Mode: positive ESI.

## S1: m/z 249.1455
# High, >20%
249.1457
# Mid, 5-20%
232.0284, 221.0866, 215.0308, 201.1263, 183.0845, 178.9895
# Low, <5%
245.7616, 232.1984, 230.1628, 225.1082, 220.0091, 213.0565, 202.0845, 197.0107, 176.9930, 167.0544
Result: Tentative composition C15H21O3+. A better scan would help confirm this. Retention 3.4 min.

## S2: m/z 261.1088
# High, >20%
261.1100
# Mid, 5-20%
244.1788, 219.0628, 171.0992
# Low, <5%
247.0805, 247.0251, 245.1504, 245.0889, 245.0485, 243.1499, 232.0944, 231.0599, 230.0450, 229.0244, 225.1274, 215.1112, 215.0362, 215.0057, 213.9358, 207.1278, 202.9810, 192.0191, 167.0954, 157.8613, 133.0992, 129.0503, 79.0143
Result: Tentative composition C13H18NaO4+. Another ion of the same compound would help confirm this. Retention 3.4 min.

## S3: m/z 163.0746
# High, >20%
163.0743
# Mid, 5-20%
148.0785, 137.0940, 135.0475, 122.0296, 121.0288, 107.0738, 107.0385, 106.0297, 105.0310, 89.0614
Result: Ion formula C10H11O2+; adduct and structure open. A better scan would help confirm this. Retention 3.5 min.

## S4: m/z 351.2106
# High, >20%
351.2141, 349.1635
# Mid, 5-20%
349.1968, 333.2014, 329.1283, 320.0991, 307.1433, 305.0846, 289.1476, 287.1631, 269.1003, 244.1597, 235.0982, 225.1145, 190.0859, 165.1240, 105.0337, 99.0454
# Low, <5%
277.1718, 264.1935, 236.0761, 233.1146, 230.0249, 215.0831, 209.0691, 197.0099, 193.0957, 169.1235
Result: Tentative composition C18H32NaO5+. Another ion of the same compound would help confirm this. Retention 3.4 min.

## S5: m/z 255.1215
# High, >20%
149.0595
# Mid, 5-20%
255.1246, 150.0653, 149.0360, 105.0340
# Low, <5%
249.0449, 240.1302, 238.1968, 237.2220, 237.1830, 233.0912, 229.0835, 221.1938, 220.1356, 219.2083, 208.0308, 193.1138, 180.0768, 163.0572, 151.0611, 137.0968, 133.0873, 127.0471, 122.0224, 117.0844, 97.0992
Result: Tentative composition C13H19O5+. A better scan would help confirm this. Retention 3.4 min.
Fragment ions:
  105.0340 C7H5O+
  149.0595 C9H9O2+
  255.1246 precursor

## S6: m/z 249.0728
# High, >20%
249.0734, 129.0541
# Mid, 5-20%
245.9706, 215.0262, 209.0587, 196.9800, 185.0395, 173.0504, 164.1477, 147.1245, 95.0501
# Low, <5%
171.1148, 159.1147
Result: Tentative composition C11H14NaO5+. Another ion of the same compound would help confirm this. Retention 3.5 min.

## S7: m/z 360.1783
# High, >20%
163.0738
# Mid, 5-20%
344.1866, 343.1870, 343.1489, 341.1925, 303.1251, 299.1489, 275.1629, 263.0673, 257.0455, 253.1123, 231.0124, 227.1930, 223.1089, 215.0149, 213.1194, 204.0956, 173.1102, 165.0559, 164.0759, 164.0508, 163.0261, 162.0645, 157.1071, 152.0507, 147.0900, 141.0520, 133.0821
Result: Ion formula C20H26NO5+; adduct and structure open. A better scan would help confirm this. Retention 3.4 min.
Fragment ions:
  152.0507 C11H6N+
  163.0738 C10H11O2+
  165.0559 C9H9O3+
  275.1629 C17H23O3+ loss of C3H3NO2

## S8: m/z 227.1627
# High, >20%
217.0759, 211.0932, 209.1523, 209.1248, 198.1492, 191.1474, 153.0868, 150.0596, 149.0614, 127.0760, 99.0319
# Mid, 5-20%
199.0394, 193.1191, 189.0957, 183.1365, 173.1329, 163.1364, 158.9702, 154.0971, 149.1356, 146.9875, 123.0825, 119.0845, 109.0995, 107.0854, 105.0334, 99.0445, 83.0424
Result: Tentative composition C13H23O3+. Retention 3.5 min.

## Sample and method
Organism: Homo sapiens
Instrument: maXis
Preparation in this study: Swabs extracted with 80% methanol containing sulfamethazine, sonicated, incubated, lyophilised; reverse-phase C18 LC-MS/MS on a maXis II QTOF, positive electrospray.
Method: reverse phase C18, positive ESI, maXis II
Material: skin swab
Extract: 80% methanol
Clinical group: deceased
Treatment: decomposition of donor body outdoors
Project: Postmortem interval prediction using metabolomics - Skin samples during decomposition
